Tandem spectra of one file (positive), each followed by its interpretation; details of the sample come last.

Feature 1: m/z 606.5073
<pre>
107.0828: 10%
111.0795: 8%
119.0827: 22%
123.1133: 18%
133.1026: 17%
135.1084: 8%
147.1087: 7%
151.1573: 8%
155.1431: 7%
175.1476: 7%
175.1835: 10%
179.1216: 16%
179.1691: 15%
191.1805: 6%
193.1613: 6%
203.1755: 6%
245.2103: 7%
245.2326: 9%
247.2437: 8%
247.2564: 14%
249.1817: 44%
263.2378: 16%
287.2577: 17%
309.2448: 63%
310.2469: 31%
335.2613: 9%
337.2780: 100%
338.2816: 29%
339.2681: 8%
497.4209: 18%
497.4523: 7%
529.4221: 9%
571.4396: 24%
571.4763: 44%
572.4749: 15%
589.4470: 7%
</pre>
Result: Ion formula C37H68NO5+; adduct and structure open. Some main peaks are unassigned, so the spectrum may be mixed. Eluted at 278 s. CE 20.

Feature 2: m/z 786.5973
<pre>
184.0733: 100% [C5H15NO4P+]
185.0766: 6%
786.5974: 25% [C44H85NO8P+ (precursor)]
</pre>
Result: Tentative composition C44H85NO8P+. Class: Glycerophospholipids. (p = 0.88). Eluted at 279 s. CE 20.

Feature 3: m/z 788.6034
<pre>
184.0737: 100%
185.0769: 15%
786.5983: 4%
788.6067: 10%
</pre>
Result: Ion formula C44H85NO8P+; adduct and structure open. Class: Glycerophospholipids. What was isolated is the M+2 isotope of that ion. (p = 0.98). Eluted at 279 s. CE 20.

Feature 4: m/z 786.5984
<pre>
184.0734: 100% [C5H15NO4P+]
185.0767: 6%
786.5999: 23% [C44H85NO8P+ (precursor)]
</pre>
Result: Tentative composition C44H85NO8P+. Class: Glycerophospholipids. (p = 0.89). Eluted at 280 s. CE 20.

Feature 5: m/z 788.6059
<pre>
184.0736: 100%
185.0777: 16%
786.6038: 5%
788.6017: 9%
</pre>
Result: Ion formula C44H85NO8P+; adduct and structure open. Class: Glycerophospholipids. What was isolated is the M+2 isotope of that ion. (p = 0.98). Eluted at 280 s. CE 20.

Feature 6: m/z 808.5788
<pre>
146.9823: 100% [C2H5NaO4P+]
147.9972: 10%
150.8193: 14%
155.1170: 5%
162.9501: 10%
184.0735: 25%
245.8119: 5%
391.2747: 9%
438.2242: 5%
443.2574: 6%
465.2581: 6%
466.1959: 6%
466.2402: 6%
467.2307: 7%
524.2900: 9%
524.3112: 5% [C26H48NNaO6P+]
603.5175: 15%
603.5484: 18%
604.5432: 8%
604.6607: 4%
606.5560: 5%
624.9810: 4%
625.3786: 7%
625.5214: 93%
626.4756: 4%
626.5251: 46%
627.5197: 8%
749.3375: 5%
749.5050: 48% [C41H75NaO8P+]
749.5374: 36% [C41H77NNaO7P+•]
750.4795: 11%
750.5240: 55%
751.5097: 17% [C40H75NNaO8P+•]
789.5605: 7%
792.5122: 4%
803.5598: 8%
</pre>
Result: Tentatively the lipid PC O-36:3;O (C44H84NO8P, [M+Na]+). (p = 0.68). Eluted at 280 s. CE 20.

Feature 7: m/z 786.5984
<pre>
184.0737: 100% [C5H15NO4P+]
185.0768: 5%
786.5997: 25% [C44H85NO8P+ (precursor)]
</pre>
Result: Ion formula C44H85NO8P+; adduct and structure open. Class: Glycerophospholipids. This scan alone may not settle the call. (p = 0.98). Eluted at 280 s. CE 20.

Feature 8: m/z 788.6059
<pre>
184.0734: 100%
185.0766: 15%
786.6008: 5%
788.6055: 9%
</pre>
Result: Ion formula C44H85NO8P+; adduct and structure open. Class: Glycerophospholipids. What was isolated is the M+2 isotope of that ion. (p = 0.98). Eluted at 280 s. CE 20.

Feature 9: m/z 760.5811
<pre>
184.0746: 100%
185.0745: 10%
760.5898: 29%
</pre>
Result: Ion C42H83NO8P+, likely [M+H]+ of C42H82NO8P; structure open. Class: Glycerophospholipids. (p = 0.81). Eluted at 280 s. CE 20.

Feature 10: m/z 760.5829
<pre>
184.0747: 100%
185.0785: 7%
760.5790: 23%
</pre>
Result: Ion C42H83NO8P+, likely [M+H]+ of C42H82NO8P; structure open. Class: Glycerophospholipids. (p = 0.81). Eluted at 281 s. CE 20.

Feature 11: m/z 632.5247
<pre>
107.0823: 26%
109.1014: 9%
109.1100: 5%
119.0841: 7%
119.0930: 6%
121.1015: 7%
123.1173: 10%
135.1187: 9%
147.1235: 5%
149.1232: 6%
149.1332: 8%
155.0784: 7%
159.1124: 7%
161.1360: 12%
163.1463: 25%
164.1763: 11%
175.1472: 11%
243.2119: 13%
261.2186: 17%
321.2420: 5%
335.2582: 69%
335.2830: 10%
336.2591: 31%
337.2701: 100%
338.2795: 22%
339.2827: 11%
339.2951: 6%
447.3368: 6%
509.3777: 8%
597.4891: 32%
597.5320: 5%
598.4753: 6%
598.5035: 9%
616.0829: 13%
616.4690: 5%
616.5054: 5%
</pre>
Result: Ion formula C39H70NO5+; adduct and structure open. Some main peaks are unassigned, so the spectrum may be mixed. Eluted at 281 s. CE 20.

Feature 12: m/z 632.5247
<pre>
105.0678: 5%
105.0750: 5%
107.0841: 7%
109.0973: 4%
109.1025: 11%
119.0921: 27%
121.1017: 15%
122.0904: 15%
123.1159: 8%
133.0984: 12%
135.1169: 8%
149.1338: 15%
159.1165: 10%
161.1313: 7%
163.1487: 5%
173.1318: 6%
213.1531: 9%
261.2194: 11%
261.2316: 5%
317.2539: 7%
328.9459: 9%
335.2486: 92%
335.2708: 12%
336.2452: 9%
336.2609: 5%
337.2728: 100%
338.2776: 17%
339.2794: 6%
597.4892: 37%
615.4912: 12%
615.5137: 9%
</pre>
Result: Ion formula C39H70NO5+; adduct and structure open. This scan alone may not settle the call. Eluted at 282 s. CE 20.

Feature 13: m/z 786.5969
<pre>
184.0736: 100% [C5H15NO4P+]
185.0775: 6%
786.5941: 26% [C44H85NO8P+ (precursor)]
</pre>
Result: Ion formula C44H85NO8P+; adduct and structure open. Class: Glycerophospholipids. This scan alone may not settle the call. (p = 0.98). Eluted at 282 s. CE 20.

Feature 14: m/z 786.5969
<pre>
184.0738: 100% [C5H15NO4P+]
185.0784: 6%
786.5952: 29% [C44H85NO8P+ (precursor)]
</pre>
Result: Tentative composition C44H85NO8P+. Class: Glycerophospholipids. (p = 0.88). Eluted at 283 s. CE 20.

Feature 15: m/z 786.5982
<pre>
184.0742: 100% [C5H15NO4P+]
185.0781: 7%
786.6004: 24% [C44H85NO8P+ (precursor)]
</pre>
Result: Ion formula C44H85NO8P+; adduct and structure open. Class: Glycerophospholipids. This scan alone may not settle the call. (p = 0.98). Eluted at 284 s. CE 20.

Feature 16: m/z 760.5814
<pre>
184.0741: 100% [C5H15NO4P+]
185.0794: 5%
760.5862: 12% [C42H83NO8P+ (precursor)]
</pre>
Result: Ion C42H83NO8P+, likely [M+H]+ of C42H82NO8P; structure open. Class: Glycerophospholipids. (p = 0.89). Eluted at 285 s. CE 20.

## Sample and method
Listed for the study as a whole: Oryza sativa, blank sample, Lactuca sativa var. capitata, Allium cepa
Mass spectrometer: Waters Xevo G2 Q-Tof
Sample: tissue: seed; organism: Cucurbita maxima
Data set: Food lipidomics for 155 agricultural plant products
